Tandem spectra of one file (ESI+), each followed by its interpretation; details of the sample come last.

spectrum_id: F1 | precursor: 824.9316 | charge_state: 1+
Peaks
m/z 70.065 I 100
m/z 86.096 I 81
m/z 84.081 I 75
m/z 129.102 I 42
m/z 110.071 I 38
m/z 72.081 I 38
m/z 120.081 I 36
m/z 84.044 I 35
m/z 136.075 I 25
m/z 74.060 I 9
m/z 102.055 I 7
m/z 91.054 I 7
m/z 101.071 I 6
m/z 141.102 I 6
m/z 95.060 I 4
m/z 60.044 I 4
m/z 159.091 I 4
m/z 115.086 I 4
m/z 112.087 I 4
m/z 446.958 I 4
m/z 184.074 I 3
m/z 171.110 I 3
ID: Small ions: 141.102 C7H13N2O+, 136.075 C8H10NO+, 129.102 C6H13N2O+, 120.081 C8H10N+, 110.071 C5H8N3+, 102.055 C4H8NO2+, 101.071 C4H9N2O+, 91.054 C7H7+, 86.096 C5H12N+, 84.081 C5H10N+, 84.044 C4H6NO+, 74.060 C3H8NO+, 72.081 C4H10N+, 70.065 C4H8N+. Formula: undetermined. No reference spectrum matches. tR 5.9 min.

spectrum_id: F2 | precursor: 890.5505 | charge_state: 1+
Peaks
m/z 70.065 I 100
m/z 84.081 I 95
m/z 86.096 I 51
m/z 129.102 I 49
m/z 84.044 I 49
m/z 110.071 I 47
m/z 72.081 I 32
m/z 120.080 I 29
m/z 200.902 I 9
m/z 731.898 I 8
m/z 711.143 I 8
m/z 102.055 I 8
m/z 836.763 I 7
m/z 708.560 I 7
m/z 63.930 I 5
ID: Small ions: 129.102 C6H13N2O+, 120.080 C8H10N+, 110.071 C5H8N3+, 102.055 C4H8NO2+, 86.096 C5H12N+, 84.081 C5H10N+, 84.044 C4H6NO+, 72.081 C4H10N+, 70.065 C4H8N+. Formula: undetermined. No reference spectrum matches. tR 6.3 min.

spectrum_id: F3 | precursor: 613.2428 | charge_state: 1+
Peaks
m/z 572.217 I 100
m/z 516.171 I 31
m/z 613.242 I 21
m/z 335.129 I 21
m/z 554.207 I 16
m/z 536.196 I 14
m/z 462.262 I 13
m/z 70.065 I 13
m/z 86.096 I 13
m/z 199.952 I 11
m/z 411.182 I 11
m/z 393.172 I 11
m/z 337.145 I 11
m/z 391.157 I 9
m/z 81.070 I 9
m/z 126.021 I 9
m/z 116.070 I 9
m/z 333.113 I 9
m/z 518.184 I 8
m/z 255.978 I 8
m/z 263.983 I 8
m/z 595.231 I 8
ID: Small ions: 116.070 C5H10NO2+, 86.096 C5H12N+, 81.070 C6H9+, 70.065 C4H8N+. Candidate ion formulas, none certain: C27H42N4O8PS+ (score 0.11, explains 100%). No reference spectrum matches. tR 2.8 min.

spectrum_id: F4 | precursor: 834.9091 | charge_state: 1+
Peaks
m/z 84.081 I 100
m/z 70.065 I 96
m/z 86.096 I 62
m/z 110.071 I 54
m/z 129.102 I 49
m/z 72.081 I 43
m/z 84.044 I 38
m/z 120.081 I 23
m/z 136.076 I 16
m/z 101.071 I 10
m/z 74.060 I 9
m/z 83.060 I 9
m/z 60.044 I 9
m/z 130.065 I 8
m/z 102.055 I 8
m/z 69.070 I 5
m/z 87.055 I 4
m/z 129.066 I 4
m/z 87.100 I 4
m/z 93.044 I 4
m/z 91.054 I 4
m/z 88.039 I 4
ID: Small ions: 136.076 C8H10NO+, 130.065 C9H8N+, 129.102 C6H13N2O+, 120.081 C8H10N+, 110.071 C5H8N3+, 102.055 C4H8NO2+, 101.071 C4H9N2O+, 86.096 C5H12N+, 84.081 C5H10N+, 84.044 C4H6NO+, 83.060 C4H7N2+, 74.060 C3H8NO+, 72.081 C4H10N+, 70.065 C4H8N+, 60.044 C2H6NO+. Formula: undetermined. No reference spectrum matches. tR 6.2 min.

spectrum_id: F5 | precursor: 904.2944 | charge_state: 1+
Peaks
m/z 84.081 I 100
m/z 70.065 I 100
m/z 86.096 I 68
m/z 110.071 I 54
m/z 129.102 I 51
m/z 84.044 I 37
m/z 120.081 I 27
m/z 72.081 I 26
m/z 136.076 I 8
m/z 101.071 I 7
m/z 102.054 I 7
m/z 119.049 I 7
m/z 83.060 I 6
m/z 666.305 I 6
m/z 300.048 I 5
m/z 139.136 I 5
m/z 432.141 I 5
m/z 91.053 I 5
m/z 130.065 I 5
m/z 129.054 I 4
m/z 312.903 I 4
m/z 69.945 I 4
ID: Small ions: 136.076 C8H10NO+, 129.102 C6H13N2O+, 120.081 C8H10N+, 110.071 C5H8N3+, 102.054 C4H8NO2+, 101.071 C4H9N2O+, 86.096 C5H12N+, 84.081 C5H10N+, 84.044 C4H6NO+, 83.060 C4H7N2+, 72.081 C4H10N+, 70.065 C4H8N+. Formula: undetermined. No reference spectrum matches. tR 6.3 min.

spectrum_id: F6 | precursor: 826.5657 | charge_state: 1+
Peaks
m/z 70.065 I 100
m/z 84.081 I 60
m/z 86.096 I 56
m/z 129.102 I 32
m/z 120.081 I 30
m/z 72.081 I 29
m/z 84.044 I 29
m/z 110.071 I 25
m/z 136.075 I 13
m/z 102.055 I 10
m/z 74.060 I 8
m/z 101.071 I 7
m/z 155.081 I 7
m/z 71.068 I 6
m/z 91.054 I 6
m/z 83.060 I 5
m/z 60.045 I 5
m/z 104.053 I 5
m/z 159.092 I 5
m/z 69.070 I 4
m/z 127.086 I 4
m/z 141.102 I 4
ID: Small ions: 155.081 C7H11N2O2+, 136.075 C8H10NO+, 129.102 C6H13N2O+, 120.081 C8H10N+, 110.071 C5H8N3+, 102.055 C4H8NO2+, 101.071 C4H9N2O+, 91.054 C7H7+, 86.096 C5H12N+, 84.081 C5H10N+, 84.044 C4H6NO+, 74.060 C3H8NO+, 72.081 C4H10N+, 70.065 C4H8N+. Formula: undetermined. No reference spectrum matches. tR 2.5 min.

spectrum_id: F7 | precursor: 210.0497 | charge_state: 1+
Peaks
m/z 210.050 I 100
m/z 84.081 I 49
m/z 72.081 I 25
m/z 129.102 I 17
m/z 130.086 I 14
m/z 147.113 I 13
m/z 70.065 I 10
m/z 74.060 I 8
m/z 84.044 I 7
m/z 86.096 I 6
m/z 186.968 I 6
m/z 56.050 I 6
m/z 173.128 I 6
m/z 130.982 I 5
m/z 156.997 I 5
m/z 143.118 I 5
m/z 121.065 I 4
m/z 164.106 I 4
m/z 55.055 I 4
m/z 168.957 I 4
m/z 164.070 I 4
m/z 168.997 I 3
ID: Small ions: 84.044 C4H6NO+, 74.060 C3H8NO+, 56.050 C3H6N+, 55.055 C4H7+. Formula: undetermined. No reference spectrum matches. tR 0.6 min.

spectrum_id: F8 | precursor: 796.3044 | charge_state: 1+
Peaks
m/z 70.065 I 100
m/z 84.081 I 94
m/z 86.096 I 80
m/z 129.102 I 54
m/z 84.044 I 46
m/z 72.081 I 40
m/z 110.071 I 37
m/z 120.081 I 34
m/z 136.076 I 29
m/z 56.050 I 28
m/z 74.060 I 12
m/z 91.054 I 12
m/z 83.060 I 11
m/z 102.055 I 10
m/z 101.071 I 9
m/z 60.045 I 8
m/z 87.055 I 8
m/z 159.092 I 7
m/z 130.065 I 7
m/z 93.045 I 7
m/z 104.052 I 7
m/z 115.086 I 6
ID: Small ions: 159.092 C10H11N2+, 136.076 C8H10NO+, 130.065 C9H8N+, 129.102 C6H13N2O+, 120.081 C8H10N+, 115.086 C5H11N2O+, 110.071 C5H8N3+, 102.055 C4H8NO2+, 101.071 C4H9N2O+, 93.045 C5H5N2+, 91.054 C7H7+, 87.055 C3H7N2O+, 86.096 C5H12N+, 84.081 C5H10N+, 84.044 C4H6NO+, 83.060 C4H7N2+, 74.060 C3H8NO+, 72.081 C4H10N+, 70.065 C4H8N+, 60.045 C2H6NO+, 56.050 C3H6N+. Formula: undetermined. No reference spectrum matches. tR 6.0 min.

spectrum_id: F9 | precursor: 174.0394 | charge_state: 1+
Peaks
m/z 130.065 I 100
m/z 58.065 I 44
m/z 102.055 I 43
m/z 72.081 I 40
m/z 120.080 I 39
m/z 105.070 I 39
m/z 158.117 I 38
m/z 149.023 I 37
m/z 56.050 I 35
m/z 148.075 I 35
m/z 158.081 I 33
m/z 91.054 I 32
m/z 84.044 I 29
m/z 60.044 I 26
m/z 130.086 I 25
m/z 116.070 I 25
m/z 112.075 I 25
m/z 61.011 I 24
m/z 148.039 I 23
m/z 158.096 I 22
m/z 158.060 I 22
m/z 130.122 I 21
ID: Ion formula probably C6H8NO5+. Much of the strong signal is not assigned to this ion. tR 0.2 min.

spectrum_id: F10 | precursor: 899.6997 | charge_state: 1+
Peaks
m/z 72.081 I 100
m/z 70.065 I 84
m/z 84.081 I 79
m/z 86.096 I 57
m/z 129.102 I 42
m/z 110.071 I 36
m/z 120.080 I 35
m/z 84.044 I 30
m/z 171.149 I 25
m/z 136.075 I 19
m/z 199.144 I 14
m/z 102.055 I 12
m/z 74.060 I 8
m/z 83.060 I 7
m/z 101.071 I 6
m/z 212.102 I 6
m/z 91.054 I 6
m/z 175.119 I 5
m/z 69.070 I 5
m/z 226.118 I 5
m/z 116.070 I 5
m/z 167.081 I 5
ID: Small ions: 171.149 C9H19N2O+, 136.075 C8H10NO+, 129.102 C6H13N2O+, 120.080 C8H10N+, 110.071 C5H8N3+, 102.055 C4H8NO2+, 101.071 C4H9N2O+, 91.054 C7H7+, 86.096 C5H12N+, 84.081 C5H10N+, 84.044 C4H6NO+, 83.060 C4H7N2+, 74.060 C3H8NO+, 72.081 C4H10N+, 70.065 C4H8N+, 69.070 C5H9+. Formula: undetermined. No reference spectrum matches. tR 2.5 min.

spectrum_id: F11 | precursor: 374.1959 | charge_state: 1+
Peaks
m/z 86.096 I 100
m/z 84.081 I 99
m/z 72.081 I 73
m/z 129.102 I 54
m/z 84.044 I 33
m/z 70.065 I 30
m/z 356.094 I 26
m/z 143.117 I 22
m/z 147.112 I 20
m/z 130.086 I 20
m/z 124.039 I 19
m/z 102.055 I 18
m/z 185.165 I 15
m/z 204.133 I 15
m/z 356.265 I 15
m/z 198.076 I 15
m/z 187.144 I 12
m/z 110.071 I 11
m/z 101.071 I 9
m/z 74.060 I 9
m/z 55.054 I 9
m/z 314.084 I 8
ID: Small ions: 147.112 C6H15N2O2+, 143.117 C7H15N2O+, 130.086 C6H12NO2+, 129.102 C6H13N2O+, 124.039 C6H6NO2+, 110.071 C5H8N3+, 102.055 C4H8NO2+, 101.071 C4H9N2O+, 86.096 C5H12N+, 84.081 C5H10N+, 84.044 C4H6NO+, 74.060 C3H8NO+, 72.081 C4H10N+, 70.065 C4H8N+, 55.054 C4H7+. Formula: undetermined. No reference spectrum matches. tR 0.9 min.

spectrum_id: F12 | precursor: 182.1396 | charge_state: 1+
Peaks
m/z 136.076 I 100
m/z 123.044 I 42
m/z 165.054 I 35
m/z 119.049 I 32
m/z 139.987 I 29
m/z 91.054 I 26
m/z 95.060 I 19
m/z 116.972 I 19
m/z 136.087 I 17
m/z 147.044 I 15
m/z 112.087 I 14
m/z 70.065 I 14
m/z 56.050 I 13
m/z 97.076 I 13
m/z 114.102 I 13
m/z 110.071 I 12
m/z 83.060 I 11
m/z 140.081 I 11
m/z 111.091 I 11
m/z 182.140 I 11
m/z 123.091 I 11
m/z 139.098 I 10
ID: Ion formula probably C8H16N5+. Another ion of the same compound would help confirm this. tR 4.6 min.

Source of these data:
Source: Mus musculus
Instrument: Q Exactive
Treatment: uninfected control
Setting: ileum
Method: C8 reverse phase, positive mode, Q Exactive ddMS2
Material: small intestine tissue
Time: 89 days post infection
Health: healthy
Distance from anus: 15 cm
Dataset: Mice GIMap Small-Intestine Positive
Accession: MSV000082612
